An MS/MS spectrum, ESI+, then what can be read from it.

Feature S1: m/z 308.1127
top (> 50 %) at m/z 308.112 [precursor].
high (15–50 %) at m/z 163.099 [C10H13NO+•].
mid (4–15 %) at m/z 151.099 [C9H13NO+•]	188.107 [C12H14NO+ (C3H4O5 lost)]	190.122 [C12H16NO+ (C3H2O5 lost)]	200.107 [C13H14NO+ (C2H4O5 lost)]	218.082 [C12H12NO3+ (C3H6O3 lost)]	218.117	229.109 [C14H15NO2+•]	246.112 [C14H16NO3+ (CH2O3 lost)]	262.108 [C14H16NO4+ (CH2O2 lost)]	290.102 [C15H16NO5+ (H2O lost)].
low (≤ 4 %) at m/z 134.096 [C9H12N+ (C6H6O6 lost)]	152.107 [C9H14NO+ (C6H4O5 lost)]	160.112 [C11H14N+ (C4H4O6 lost)]	162.091 [C10H12NO+ (C5H6O5 lost)]	190.086 [C11H12NO2+ (C4H6O4 lost)]	216.102 [C13H14NO2+ (C2H4O4 lost)]	228.102 [C14H14NO2+ (CH4O4 lost)]	234.112 [C13H16NO3+ (C2H2O3 lost)]	244.097 [C14H14NO3+ (CH2O2 + H2O lost)]	264.123 [C14H18NO4+ (CO2 lost)].
What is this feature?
C15H18NO6+; most likely C15H17NO6 as [M+H]+. No structure assigned. Estimated probability 0.84. Retention 0.3 min.

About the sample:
Mass spectrometer: Q Exactive Plus
Run details: extract: methanol/dichloromethane/ethyl acetate/acetonitrile 1:1:1:1; run type: standard; method: C18 reverse phase, positive mode, Q Exactive Plus
Data set: Universtiy of Oklahoma USA soils 2019
